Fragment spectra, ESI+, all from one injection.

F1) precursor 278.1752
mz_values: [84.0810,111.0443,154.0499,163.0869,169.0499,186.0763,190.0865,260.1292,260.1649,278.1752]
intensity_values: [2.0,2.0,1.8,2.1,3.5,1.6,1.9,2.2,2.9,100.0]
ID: The ion is C16H24NO3+. Estimated probability 0.98. Eluted at 176 s.
Assigned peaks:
  278.1752: precursor
  260.1649: C16H22NO2+
  190.0865: C11H12NO2+
  154.0499: C7H8NO3+
  111.0443: C6H7O2+
  84.0810: C5H10N+

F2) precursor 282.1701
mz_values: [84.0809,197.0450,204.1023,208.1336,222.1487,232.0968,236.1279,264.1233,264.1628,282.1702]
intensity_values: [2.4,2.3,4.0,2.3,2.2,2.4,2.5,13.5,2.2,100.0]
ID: Ion C15H24NO4+, likely [M+H]+ of C15H23NO4; structure open. Eluted at 179 s.

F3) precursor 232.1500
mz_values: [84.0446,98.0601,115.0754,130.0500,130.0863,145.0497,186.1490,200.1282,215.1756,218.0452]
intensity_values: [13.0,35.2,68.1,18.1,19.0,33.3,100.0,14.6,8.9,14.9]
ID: No confident formula. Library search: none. Eluted at 180 s.

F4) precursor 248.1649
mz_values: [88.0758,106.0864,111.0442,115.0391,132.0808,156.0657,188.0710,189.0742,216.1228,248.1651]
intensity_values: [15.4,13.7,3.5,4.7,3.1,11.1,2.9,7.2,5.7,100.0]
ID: The ion is C15H22NO2+. Eluted at 181 s.

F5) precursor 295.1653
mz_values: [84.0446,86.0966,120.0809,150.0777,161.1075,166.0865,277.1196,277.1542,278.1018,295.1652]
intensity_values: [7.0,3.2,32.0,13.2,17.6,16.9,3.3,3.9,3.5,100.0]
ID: Tentative composition C15H23N2O4+. Estimated probability 0.88. Eluted at 181 s.
Assigned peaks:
  295.1652: precursor
  277.1542: C15H21N2O3+
  166.0865: C9H12NO2+
  161.1075: C10H13N2+
  120.0809: C8H10N+
  86.0966: C5H12N+
  84.0446: C4H6NO+

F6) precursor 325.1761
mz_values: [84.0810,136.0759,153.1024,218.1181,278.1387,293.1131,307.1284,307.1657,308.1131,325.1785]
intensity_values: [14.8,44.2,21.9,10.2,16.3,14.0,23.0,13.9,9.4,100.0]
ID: Mass differences fit H2O to 307.1657. By mass alone: 153.1024 C8H13N2O+, 136.0759 C8H10NO+, 84.0810 C5H10N+. No confident formula. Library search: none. Eluted at 182 s.

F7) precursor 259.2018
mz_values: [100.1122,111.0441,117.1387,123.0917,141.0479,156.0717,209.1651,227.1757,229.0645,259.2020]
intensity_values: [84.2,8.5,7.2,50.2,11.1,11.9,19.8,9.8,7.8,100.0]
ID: Tentatively 7-(6-aminohexylamino)-7-oxoheptanoic acid, NCCCCCCNC(=O)CCCCCC(=O)O (C13H26N2O3, [M+H]+). Likely class: Fatty Acyls. Estimated probability 0.51. Eluted at 182 s.
Assigned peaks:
  259.2020: precursor
  227.1757: C12H23N2O2+
  209.1651: C12H21N2O+
  123.0917: C7H11N2+
  117.1387: C6H17N2+
  111.0441: C6H7O2+
  100.1122: C6H14N+
Ranked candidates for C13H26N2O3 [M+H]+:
  7-(6-aminohexylamino)-7-oxoheptanoic acid, NCCCCCCNC(=O)CCCCCC(=O)O (51%)
  methyl 6-(6-aminohexylamino)-6-oxohexanoate, COC(=O)CCCCC(=O)NCCCCCCN (7%)
  none of these (42%)

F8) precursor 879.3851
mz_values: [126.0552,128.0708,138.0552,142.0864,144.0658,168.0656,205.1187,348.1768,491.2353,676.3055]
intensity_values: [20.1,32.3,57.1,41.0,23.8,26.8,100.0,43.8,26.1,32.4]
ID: Mass differences fit C8H13NO5 to 676.3055. By mass alone: 168.0656 C8H10NO3+, 144.0658 C6H10NO3+, 142.0864 C7H12NO2+, 138.0552 C7H8NO2+, 128.0708 C6H10NO2+, 126.0552 C6H8NO2+. No confident formula. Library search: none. Eluted at 183 s.

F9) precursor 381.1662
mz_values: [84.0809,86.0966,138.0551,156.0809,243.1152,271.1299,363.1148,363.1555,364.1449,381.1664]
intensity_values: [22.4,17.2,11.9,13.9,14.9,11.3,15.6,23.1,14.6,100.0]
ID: Tentative composition C18H25N2O7+. Estimated probability 0.51. Eluted at 183 s.
Assigned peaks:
  381.1664: precursor
  363.1555: C18H23N2O6+
  271.1299: C12H19N2O5+
  156.0809: C11H10N+
  138.0551: C7H8NO2+
  86.0966: C5H12N+
  84.0809: C5H10N+

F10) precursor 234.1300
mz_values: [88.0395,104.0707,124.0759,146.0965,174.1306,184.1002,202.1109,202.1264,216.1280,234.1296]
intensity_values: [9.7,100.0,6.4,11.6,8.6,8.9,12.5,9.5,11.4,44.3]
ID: By mass alone: 146.0965 C10H12N+. No confident formula. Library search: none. Eluted at 184 s.

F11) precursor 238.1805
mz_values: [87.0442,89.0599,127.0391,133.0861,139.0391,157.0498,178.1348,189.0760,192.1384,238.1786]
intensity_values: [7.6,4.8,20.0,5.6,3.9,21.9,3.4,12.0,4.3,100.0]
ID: Mass differences fit C2H6O to 192.1384. By mass alone: 89.0599 C4H9O2+, 87.0442 C4H7O2+. No confident formula. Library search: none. Eluted at 184 s.

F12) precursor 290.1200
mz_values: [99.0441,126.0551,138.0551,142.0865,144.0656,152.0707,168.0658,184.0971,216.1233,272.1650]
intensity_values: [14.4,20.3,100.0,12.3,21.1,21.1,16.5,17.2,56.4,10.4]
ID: By mass alone: 152.0707 C8H10NO2+, 138.0551 C7H8NO2+, 126.0551 C6H8NO2+, 99.0441 C5H7O2+. No confident formula. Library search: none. Eluted at 185 s.

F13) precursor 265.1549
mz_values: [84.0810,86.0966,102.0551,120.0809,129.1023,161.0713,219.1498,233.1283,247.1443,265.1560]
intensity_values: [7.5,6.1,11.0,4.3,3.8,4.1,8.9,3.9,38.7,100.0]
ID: The ion is C14H21N2O3+. A better scan would help confirm this. Estimated probability 0.96. Eluted at 185 s.
Assigned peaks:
  265.1560: precursor
  247.1443: C14H19N2O2+
  233.1283: C13H17N2O2+
  219.1498: C13H19N2O+
  161.0713: C9H9N2O+
  129.1023: C6H13N2O+
  120.0809: C8H10N+
  102.0551: C4H8NO2+
  86.0966: C5H12N+
  84.0810: C5H10N+

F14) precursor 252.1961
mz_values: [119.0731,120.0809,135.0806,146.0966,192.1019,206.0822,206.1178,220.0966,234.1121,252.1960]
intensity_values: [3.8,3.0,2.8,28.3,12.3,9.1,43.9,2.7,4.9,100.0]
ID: The ion is C15H26NO2+. A better scan would help confirm this. Eluted at 186 s.

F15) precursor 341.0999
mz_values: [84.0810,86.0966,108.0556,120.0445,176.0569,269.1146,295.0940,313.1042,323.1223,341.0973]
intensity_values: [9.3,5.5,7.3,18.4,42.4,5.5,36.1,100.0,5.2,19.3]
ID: Tentatively Nc1nc2ncc(CN(C=O)c3ccc(C(=O)O)cc3)nc2c(=O)[nH]1 (C15H12N6O4, [M+H]+). Estimated probability 0.53. Eluted at 186 s.
Assigned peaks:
  341.0973: precursor
  313.1042: C14H13N6O3+
  295.0940: C14H11N6O2+
  269.1146: C13H13N6O+
  176.0569: C7H6N5O+
  120.0445: C7H6NO+
  108.0556: C5H6N3+
Ranked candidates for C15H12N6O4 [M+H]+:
  Nc1nc2ncc(CN(C=O)c3ccc(C(=O)O)cc3)nc2c(=O)[nH]1 (53%)
  Nc1nc2ncc(CNc3ccc(C(=O)C(=O)O)cc3)nc2c(=O)[nH]1 (5%)
  none of these (42%)

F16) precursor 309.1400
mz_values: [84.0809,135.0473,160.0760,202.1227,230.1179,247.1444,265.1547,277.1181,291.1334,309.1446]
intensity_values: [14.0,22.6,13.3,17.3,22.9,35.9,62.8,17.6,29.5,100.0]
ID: Probably not a sample metabolite as such: calcium adduct ion, CaC10H27N3O3S+. Estimated probability 0.53. Eluted at 186 s.

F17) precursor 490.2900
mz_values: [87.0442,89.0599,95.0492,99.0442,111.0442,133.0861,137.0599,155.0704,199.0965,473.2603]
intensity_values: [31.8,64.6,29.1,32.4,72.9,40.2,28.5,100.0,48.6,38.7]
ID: By mass alone: 155.0704 C8H11O3+, 137.0599 C8H9O2+, 133.0861 C6H13O3+, 111.0442 C6H7O2+, 99.0442 C5H7O2+, 95.0492 C6H7O+, 89.0599 C4H9O2+, 87.0442 C4H7O2+. Ranked ion formulas (unconfirmed): C24H41N3NaO6+, score 0.17. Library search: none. Eluted at 187 s.

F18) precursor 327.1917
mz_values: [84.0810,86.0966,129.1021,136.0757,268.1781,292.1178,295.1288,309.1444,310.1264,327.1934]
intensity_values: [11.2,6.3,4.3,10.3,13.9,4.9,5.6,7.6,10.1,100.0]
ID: Ranked ion formulas (unconfirmed): C16H27N2O5+, score 0.78. Top candidate: [M+H]+ of C16H26N2O5. Assuming C16H27N2O5+: peaks explained: 136.0757 C8H10NO+, 129.1021 C6H13N2O+, 86.0966 C5H12N+, 84.0810 C5H10N+. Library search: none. Eluted at 188 s.

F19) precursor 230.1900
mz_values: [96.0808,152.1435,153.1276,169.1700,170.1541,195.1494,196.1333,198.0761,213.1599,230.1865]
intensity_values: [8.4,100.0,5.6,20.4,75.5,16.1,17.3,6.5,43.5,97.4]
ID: Mass differences fit C6H6 to 152.1435. By mass alone: 152.1435 C10H18N+, 96.0808 C6H10N+. No confident formula. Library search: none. Eluted at 190 s.

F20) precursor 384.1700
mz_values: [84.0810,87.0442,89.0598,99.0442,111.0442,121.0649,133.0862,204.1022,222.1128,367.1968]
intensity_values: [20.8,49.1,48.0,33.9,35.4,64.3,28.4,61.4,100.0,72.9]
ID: By mass alone: 133.0862 C6H13O3+, 121.0649 C8H9O+, 111.0442 C6H7O2+, 99.0442 C5H7O2+, 89.0598 C4H9O2+, 87.0442 C4H7O2+, 84.0810 C5H10N+. No confident formula. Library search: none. Eluted at 190 s.

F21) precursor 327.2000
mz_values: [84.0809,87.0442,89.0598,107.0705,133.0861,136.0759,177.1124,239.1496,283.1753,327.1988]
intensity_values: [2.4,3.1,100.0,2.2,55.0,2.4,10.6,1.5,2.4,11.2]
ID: By mass alone: 133.0861 C6H13O3+, 89.0598 C4H9O2+. No confident formula. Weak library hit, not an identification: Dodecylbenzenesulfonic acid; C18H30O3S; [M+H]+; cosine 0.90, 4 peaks. Eluted at 191 s.

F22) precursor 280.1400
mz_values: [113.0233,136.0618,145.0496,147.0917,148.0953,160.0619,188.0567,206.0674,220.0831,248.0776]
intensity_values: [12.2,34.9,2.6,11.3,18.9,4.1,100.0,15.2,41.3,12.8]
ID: By mass alone: 147.0917 C9H11N2+, 136.0618 C5H6N5+. No confident formula. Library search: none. Eluted at 192 s.

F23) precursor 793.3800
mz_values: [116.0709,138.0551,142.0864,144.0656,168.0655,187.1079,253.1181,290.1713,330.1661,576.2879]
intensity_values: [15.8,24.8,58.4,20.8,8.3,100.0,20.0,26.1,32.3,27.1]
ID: Ion C33H57N6O16+, likely [M+H]+ of C33H56N6O16; structure open. Likely class: Carboxylic acids and derivatives. Estimated probability 0.88. Eluted at 192 s.
Assigned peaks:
  330.1661: C14H24N3O6+
  290.1713: C12H24N3O5+
  253.1181: C12H17N2O4+
  187.1079: C8H15N2O3+
  168.0655: C8H10NO3+
  144.0656: C6H10NO3+
  142.0864: C7H12NO2+
  138.0551: C7H8NO2+
  116.0709: C5H10NO2+
Ranked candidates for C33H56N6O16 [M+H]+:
  COC(=O)C(N)CCCC(NC(=O)CCC(NC(=O)C(C)NC(=O)C(C)OC1C(O)C(CO)OC(OC)C1NC(C)=O)C(=O)OC)C(=O)NC(C)C(=O)OC (in silico) (11%)
  none of these (89%)

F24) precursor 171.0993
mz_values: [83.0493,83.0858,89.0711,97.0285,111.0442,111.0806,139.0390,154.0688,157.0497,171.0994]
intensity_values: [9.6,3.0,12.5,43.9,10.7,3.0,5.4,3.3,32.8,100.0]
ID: The ion is C7H16NaO3+. Another ion of the same compound would help confirm this. Eluted at 195 s.

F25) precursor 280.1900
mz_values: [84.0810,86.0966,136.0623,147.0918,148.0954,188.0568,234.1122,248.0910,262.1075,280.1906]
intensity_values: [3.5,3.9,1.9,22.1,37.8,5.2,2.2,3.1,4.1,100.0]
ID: Tentative composition C16H26NO3+. A better scan would help confirm this. Eluted at 196 s.

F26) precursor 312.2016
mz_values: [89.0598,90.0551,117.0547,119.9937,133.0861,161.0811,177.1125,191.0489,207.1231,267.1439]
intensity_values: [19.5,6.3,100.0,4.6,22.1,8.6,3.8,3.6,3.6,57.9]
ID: Ion C13H30NO7+, likely [M+NH4]+ of C13H26O7; structure open. Estimated probability 0.75. Eluted at 199 s.
Assigned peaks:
  267.1439: C11H23O7+
  161.0811: C7H13O4+
  133.0861: C6H13O3+
  117.0547: C5H9O3+
  89.0598: C4H9O2+

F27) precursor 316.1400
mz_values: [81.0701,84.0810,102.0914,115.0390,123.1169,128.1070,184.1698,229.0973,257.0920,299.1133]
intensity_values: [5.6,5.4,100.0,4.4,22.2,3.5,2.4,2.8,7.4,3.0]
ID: Tentatively N=C(N)NCCC=C1NC(=O)N(C=Cc2ccc(O)cc2)C1=O (C15H17N5O3, [M+H]+). A better scan would help confirm this. Estimated probability 0.54. Eluted at 201 s.
Assigned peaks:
  257.0920: C14H13N2O3+
  123.1169: C9H15+
  115.0390: C5H7O3+
  102.0914: C5H12NO+
  84.0810: C5H10N+
  81.0701: C6H9+
Ranked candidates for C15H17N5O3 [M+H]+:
  N=C(N)NCCC=C1NC(=O)N(C=Cc2ccc(O)cc2)C1=O (54%)
  none of these (46%)

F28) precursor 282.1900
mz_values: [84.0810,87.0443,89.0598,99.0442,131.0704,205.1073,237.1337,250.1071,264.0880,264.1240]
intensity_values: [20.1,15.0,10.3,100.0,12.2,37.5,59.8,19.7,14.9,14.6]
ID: By mass alone: 89.0598 C4H9O2+, 84.0810 C5H10N+. No confident formula. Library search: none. Eluted at 202 s.

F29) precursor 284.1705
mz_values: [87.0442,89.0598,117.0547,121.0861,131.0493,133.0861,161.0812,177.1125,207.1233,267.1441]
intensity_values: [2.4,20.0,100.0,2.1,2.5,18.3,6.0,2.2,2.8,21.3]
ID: Tentatively COC(=O)COCCOCCOCCOCCO (C11H22O7, [M+NH4]+). Likely class: Carboxylic acids and derivatives. Estimated probability 0.69. Eluted at 202 s.
Assigned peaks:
  267.1441: C11H23O7+
  133.0861: C6H13O3+
  117.0547: C5H9O3+
  89.0598: C4H9O2+
Ranked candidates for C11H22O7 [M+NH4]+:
  COC(=O)COCCOCCOCCOCCO (69%)
  none of these (31%)

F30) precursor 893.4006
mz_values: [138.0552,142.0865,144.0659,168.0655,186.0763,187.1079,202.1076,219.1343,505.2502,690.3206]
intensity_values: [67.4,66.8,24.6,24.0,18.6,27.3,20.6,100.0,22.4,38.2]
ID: Mass differences fit C8H13NO5 to 690.3206. By mass alone: 168.0655 C8H10NO3+, 144.0659 C6H10NO3+, 142.0865 C7H12NO2+, 138.0552 C7H8NO2+. No confident formula. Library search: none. Eluted at 203 s.

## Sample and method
Source given for the study: environmental samples
Acquired on: Q Exactive
Study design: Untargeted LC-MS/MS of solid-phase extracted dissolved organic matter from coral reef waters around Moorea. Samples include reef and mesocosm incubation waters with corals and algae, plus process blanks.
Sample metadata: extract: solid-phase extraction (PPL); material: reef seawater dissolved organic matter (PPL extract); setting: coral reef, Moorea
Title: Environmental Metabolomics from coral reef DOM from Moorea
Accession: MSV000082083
